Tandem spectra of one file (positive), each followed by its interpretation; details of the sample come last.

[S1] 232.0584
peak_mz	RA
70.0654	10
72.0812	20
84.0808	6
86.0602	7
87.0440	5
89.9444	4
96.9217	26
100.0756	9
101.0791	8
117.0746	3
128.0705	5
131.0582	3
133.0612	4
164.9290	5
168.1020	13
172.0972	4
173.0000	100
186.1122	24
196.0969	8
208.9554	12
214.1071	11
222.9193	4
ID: Best ion formula, uncertain: C7H15KNO5+. Another ion of the same compound would help confirm this. Some main peaks are unassigned, so the spectrum may be mixed. RT = 0.3 min

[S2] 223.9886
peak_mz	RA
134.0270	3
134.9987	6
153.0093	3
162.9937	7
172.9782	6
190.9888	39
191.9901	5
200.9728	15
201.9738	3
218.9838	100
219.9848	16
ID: Likely metal adduct ion. (p = 0.58). RT = 0.2 min

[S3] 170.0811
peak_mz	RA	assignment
108.0444	4
124.0759	2
126.0550	3
134.0601	26	C8H8NO+ (2 H2O lost)
152.0707	100	C8H10NO2+ (H2O lost)
153.0746	5
170.0811	29	precursor
ID: Likely pyridoxine, Cc1ncc(CO)c(CO)c1O (C8H11NO3, [M+H]+). (p = 0.80). RT = 0.3 min.
Structure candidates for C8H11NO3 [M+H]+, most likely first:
  pyridoxine, Cc1ncc(CO)c(CO)c1O: 0.80
  not listed: 0.20

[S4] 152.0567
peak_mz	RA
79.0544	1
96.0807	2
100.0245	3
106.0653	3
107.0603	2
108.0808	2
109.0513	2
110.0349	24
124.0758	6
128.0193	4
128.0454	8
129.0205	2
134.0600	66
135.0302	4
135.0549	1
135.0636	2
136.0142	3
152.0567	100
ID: The ion is C5H6N5O+. RT = 0.3 min

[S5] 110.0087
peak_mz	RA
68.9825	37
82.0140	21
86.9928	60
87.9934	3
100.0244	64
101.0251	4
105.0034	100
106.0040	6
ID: Likely magnesium adduct ion: MgC3H4NO2+. (p = 0.96). RT = 0.2 min

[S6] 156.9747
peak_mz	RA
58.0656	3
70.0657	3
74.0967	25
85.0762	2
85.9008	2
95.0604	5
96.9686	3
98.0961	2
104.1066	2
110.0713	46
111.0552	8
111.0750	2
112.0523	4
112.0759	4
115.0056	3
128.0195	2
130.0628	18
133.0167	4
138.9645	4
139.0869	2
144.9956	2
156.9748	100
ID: No confident match or formula. RT = 0.2 min

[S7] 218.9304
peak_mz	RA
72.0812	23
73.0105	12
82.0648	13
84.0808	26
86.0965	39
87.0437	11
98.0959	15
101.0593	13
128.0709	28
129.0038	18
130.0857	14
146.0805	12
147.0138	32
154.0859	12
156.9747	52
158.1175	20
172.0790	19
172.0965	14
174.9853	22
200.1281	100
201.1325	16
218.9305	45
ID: Unassigned. RT = 0.3 min

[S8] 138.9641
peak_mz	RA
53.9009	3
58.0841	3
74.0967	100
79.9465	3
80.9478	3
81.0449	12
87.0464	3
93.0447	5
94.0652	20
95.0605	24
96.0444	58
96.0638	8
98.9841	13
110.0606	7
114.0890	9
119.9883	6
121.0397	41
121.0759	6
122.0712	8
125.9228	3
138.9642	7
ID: Unassigned. RT = 0.3 min

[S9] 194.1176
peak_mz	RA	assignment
58.0657	22	C3H8N+ (C8H8O2 lost)
64.9777	1
84.9599	6
107.0491	3	C7H7O+ (C4H9NO lost)
135.0441	52	C8H7O2+ (C3H9N lost)
136.0475	3
137.9506	1
184.8491	1
194.1177	100	precursor
ID: [M]+ of C11H16NO2; best candidate, uncertain: (4-carboxyphenyl)methyl-trimethylazanium, C[N+](C)(C)Cc1ccc(C(=O)O)cc1. (p = 0.57). RT = 0.0 min.
Structure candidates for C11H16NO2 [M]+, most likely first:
  (4-carboxyphenyl)methyl-trimethylazanium, C[N+](C)(C)Cc1ccc(C(=O)O)cc1: 0.57
  (3-carboxyphenyl)methyl-trimethylazanium, C[N+](C)(C)Cc1cccc(C(=O)O)c1: 0.06
  not listed: 0.37

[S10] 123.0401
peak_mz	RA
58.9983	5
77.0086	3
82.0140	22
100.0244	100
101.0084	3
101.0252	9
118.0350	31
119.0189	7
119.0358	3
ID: Likely magnesium adduct ion: MgC4H7N2O+. (p = 0.89). RT = 0.2 min

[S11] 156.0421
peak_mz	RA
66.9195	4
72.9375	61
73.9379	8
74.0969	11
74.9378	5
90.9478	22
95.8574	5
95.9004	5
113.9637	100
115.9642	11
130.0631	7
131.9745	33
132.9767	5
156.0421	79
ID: Likely inorganic or metal-containing ion. A better scan would help confirm this. (p = 0.78). RT = 0.1 min

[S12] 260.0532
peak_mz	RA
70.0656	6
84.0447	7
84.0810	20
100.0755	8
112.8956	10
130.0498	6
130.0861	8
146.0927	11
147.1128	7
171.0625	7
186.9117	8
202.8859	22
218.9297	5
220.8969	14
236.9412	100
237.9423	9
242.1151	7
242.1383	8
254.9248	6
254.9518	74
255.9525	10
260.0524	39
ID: Best ion formula, uncertain: C8H15KNO6+. Another ion of the same compound would help confirm this. Some main peaks are unassigned, so the spectrum may be mixed. RT = 0.3 min

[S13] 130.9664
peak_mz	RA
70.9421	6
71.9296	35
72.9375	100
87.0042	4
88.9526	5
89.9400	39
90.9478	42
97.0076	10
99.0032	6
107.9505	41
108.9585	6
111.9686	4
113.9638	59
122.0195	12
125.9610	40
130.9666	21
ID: Likely inorganic or metal-containing ion. (p = 0.80). RT = 0.0 min

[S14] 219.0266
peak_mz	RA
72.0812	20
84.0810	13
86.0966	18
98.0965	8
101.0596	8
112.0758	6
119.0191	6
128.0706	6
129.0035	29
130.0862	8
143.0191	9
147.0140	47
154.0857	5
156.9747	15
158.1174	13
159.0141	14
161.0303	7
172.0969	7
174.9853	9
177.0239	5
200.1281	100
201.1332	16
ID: Unassigned. RT = 0.3 min

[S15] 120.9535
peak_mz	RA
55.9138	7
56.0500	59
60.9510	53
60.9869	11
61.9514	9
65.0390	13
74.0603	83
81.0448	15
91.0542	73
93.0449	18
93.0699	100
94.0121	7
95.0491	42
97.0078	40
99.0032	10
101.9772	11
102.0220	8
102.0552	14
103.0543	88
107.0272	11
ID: Unassigned. RT = 0.3 min

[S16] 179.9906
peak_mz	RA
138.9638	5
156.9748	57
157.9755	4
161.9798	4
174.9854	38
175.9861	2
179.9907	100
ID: Likely inorganic or metal-containing ion. (p = 0.80). RT = 0.3 min

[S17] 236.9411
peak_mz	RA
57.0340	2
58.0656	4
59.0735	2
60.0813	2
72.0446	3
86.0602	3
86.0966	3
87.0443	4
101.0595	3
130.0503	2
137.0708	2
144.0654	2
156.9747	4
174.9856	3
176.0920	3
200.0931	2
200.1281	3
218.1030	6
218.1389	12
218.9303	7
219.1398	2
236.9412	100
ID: Likely inorganic or metal-containing ion. A better scan would help confirm this. (p = 0.78). RT = 0.3 min

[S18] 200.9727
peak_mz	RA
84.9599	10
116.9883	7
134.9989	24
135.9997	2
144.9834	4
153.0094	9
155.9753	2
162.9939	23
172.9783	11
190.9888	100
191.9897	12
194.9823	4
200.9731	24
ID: Likely calcium adduct ion: CaC8H3NO3+. (p = 0.93). RT = 0.2 min

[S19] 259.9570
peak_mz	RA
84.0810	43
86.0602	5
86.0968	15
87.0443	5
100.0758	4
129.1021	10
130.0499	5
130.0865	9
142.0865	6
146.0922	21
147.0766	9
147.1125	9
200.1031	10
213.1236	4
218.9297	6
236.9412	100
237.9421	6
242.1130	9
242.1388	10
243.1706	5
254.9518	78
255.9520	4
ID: Unassigned. RT = 0.3 min

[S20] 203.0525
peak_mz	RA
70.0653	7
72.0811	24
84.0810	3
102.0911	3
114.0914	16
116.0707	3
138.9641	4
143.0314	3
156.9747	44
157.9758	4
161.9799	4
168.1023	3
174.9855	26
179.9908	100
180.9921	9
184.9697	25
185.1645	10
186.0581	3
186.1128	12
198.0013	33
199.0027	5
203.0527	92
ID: The ion is C6H12NaO6+. A better scan would help confirm this. Some main peaks are unassigned, so the spectrum may be mixed. RT = 0.3 min

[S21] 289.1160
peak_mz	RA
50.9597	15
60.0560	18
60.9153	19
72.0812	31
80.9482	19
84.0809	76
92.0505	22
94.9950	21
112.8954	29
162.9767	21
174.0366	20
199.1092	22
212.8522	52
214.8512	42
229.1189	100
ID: The ion is C10H22KN2O5+. Another ion of the same compound would help confirm this. RT = 0.3 min

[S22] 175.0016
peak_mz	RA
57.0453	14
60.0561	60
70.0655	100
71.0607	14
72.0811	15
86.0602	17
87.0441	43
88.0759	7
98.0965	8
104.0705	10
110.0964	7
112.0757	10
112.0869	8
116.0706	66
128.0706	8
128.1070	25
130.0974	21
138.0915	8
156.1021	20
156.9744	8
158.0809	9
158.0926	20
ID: Not annotated. RT = 0.3 min

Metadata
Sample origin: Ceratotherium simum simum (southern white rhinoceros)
Acquired on: Q Exactive
Study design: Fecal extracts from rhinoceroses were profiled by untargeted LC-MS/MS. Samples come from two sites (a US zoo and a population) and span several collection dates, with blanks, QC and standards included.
Run details: material: feces; latitude and longitude as deposited: 32.88 N, 117.23 W; setting: zoo; sex: female; health: healthy; extract: methanol-water (1:1); method: C18 reverse phase, positive ESI, Q Exactive
Title: SD Zoo - Rhino fecal samples 2019
MassIVE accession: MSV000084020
